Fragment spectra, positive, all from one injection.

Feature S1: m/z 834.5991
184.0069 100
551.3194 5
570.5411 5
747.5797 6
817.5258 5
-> Best ion formula, uncertain: C48H85NO8P+. A better scan would help confirm this. Elutes at 51.9 min.

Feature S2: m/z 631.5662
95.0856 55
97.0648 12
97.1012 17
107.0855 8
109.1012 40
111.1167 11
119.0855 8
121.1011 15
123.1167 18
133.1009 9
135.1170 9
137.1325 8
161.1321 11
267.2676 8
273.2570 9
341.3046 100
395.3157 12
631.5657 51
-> Likely formula C41H76O5 ([M+H-H2O]+, ion C41H75O4+). Class: Glycerolipids. Elutes at 52.0 min.
Assigned peaks: 631.5657 C41H75O4+ precursor | 395.3157 C24H43O4+ | 341.3046 C21H41O3+ | 273.2570 C20H33+ | 267.2676 C18H35O+ | 161.1321 C12H17+ | 137.1325 C10H17+ | 135.1170 C10H15+ | 133.1009 C10H13+ | 123.1167 C9H15+ | 121.1011 C9H13+ | 119.0855 C9H11+ | 111.1167 C8H15+ | 109.1012 C8H13+ | 107.0855 C8H11+ | 97.1012 C7H13+ | 97.0648 C6H9O+ | 95.0856 C7H11+

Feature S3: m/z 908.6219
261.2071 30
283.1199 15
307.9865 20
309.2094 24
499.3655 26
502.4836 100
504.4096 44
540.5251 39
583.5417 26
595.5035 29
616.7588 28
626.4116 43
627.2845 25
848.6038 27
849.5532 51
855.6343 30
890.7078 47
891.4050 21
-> Best ion formula, uncertain: C47H91NO13P+. This ion alone may not settle the call. Elutes at 52.1 min.

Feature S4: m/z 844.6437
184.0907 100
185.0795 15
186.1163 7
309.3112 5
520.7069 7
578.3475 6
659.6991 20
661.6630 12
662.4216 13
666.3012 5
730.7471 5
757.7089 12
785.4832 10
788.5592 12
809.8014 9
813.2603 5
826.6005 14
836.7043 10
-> Best ion formula, uncertain: C47H91NO9P+. A better scan would help confirm this. Much of the strong signal is not assigned to this ion. Elutes at 52.1 min.

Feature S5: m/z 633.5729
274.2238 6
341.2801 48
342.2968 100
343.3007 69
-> Best ion formula, uncertain: C41H75O4+. What was isolated is the M+2 isotope of that ion. Elutes at 52.2 min.

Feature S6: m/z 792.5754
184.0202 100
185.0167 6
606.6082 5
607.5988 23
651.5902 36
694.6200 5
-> Best ion formula, uncertain: C42H83NO10P+. Elutes at 52.4 min.

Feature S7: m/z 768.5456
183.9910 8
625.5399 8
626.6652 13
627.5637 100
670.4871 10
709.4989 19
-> Best ion formula, uncertain: C43H77NO8P+. What was isolated is the M+2 isotope of that ion. Elutes at 52.4 min.

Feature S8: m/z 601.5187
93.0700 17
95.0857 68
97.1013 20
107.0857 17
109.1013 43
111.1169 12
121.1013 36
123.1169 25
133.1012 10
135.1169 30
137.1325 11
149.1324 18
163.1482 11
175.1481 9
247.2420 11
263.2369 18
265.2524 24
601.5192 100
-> Likely formula C39H70O5 ([M+H-H2O]+, ion C39H69O4+). Elutes at 52.6 min.
Assigned peaks: 601.5192 C39H69O4+ precursor | 265.2524 C18H33O+ | 263.2369 C18H31O+ | 247.2420 C18H31+ | 175.1481 C13H19+ | 163.1482 C12H19+ | 149.1324 C11H17+ | 137.1325 C10H17+ | 135.1169 C10H15+ | 133.1012 C10H13+ | 123.1169 C9H15+ | 121.1013 C9H13+ | 111.1169 C8H15+ | 109.1013 C8H13+ | 107.0857 C8H11+ | 97.1013 C7H13+ | 95.0857 C7H11+ | 93.0700 C7H9+

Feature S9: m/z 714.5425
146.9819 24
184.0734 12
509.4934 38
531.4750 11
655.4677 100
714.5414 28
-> Likely the lipid PC O-30:0 (C38H78NO7P, [M+Na]+). Elutes at 52.9 min.
Assigned peaks: 714.5414 C38H78NNaO7P+ precursor | 655.4677 C35H69NaO7P+ (loss of C3H9N) | 509.4934 C33H65O3+ | 146.9819 C2H5NaO4P+

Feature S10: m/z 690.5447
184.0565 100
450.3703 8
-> Best ion formula, uncertain: C38H77NO7P+. A better scan would help confirm this. Elutes at 52.9 min.

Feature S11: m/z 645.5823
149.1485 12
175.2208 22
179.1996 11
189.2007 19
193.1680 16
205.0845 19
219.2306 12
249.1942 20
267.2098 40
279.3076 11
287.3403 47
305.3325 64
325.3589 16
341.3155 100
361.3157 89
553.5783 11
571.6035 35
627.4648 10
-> Composition C42H77O4+; not identified further. A better scan would help confirm this. Elutes at 53.0 min.

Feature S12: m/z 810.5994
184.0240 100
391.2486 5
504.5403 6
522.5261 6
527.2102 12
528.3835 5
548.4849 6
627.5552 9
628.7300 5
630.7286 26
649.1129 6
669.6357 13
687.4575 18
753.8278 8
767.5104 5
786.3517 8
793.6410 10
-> A weak lead: PC 38:4, C46H84NO8P, [M+H]+. A better scan would help confirm this. Elutes at 53.0 min.
Assigned peaks: 528.3835 C29H55NO5P+ | 522.5261 C34H68NO2+ | 391.2486 C23H35O5+ | 184.0240 C7H6NO5+

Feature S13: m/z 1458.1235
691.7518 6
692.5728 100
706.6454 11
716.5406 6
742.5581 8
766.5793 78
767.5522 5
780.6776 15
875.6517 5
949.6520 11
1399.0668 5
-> Best ion formula, uncertain: C80H160N2NaO14P2+. This ion alone may not settle the call. Much of the strong signal is not assigned to this ion. Elutes at 53.2 min.

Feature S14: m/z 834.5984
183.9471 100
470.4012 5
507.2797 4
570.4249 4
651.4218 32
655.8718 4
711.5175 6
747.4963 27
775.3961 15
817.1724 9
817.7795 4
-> Best ion formula, uncertain: C48H85NO8P+. A better scan would help confirm this. Elutes at 53.2 min.

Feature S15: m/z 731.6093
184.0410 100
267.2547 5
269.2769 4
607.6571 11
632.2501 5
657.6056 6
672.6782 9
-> Best ion formula, uncertain: C41H84N2O6P+. A better scan would help confirm this. Elutes at 53.2 min.

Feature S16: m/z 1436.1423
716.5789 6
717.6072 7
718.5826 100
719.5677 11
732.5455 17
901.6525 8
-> Best ion formula, uncertain: C80H161N2O14P2+. This ion alone may not settle the call. Much of the strong signal is not assigned to this ion. Elutes at 53.5 min.

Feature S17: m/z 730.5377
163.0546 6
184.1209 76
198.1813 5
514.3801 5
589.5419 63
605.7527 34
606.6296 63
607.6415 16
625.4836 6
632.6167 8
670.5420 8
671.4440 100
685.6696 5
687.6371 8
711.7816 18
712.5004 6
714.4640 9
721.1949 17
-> Best ion formula, uncertain: C40H77NO8P+. Much of the strong signal is not assigned to this ion. Elutes at 53.5 min.

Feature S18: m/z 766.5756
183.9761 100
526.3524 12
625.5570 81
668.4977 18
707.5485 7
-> Best ion formula, uncertain: C44H81NO7P+. Class: Glycerophospholipids. Elutes at 53.5 min.
Assigned peaks: 625.5570 C42H73O3+

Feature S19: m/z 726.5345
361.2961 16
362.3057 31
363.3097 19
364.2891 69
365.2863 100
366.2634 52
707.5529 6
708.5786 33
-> Tentative formulas, best first: C41H76NO7S+ 0.10. Elutes at 53.7 min.

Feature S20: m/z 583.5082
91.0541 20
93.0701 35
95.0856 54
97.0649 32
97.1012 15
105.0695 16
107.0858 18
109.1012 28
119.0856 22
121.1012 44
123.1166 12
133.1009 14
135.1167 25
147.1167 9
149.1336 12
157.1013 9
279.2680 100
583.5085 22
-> Best ion formula, uncertain: C39H67O3+. Elutes at 53.7 min.
Assigned peaks: 583.5085 C39H67O3+ precursor | 279.2680 C19H35O+ | 157.1013 C12H13+ | 147.1167 C11H15+ | 135.1167 C10H15+ | 133.1009 C10H13+ | 123.1166 C9H15+ | 121.1012 C9H13+ | 119.0856 C9H11+ | 109.1012 C8H13+ | 107.0858 C8H11+ | 105.0695 C8H9+ | 97.1012 C7H13+ | 97.0649 C6H9O+ | 95.0856 C7H11+ | 93.0701 C7H9+ | 91.0541 C7H7+

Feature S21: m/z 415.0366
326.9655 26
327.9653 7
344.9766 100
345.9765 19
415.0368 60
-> Reads as inorganic or metal-containing ion. Elutes at 53.8 min.

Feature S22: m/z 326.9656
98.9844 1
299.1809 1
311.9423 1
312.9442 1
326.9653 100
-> Reads as inorganic or metal-containing ion. A better scan would help confirm this. Elutes at 53.9 min.

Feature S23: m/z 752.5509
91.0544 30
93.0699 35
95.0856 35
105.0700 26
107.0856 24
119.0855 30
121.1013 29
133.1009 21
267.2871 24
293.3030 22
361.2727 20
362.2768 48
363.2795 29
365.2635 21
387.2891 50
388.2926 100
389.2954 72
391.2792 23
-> Fragments with one fitting formula: 133.1009 C10H13+, 121.1013 C9H13+, 119.0855 C9H11+, 107.0856 C8H11+, 105.0700 C8H9+, 95.0856 C7H11+, 93.0699 C7H9+, 91.0544 C7H7+. Elutes at 54.1 min.

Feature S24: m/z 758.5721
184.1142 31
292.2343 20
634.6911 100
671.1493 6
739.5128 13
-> Best ion formula, uncertain: C42H81NO8P+. A better scan would help confirm this. Much of the strong signal is not assigned to this ion. Elutes at 54.2 min.

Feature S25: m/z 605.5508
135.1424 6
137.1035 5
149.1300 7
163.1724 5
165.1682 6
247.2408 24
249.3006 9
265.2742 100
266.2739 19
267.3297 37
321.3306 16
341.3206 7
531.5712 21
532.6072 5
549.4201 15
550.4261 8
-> Best ion formula, uncertain: C39H73O4+. Elutes at 54.5 min.

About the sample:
Species: Homo sapiens
Acquired on: LTQ Orbitrap Velos
Sample metadata: extract: MPLEx chloroform/methanol, organic phase (lipids); strain: Calu-3; material: cultured lung cells, lipid extract; time: 0 h; treatment: mock infection; method: lipidomics LC-MS/MS, positive mode, C18 column, LTQ Orbitrap Velos
Project: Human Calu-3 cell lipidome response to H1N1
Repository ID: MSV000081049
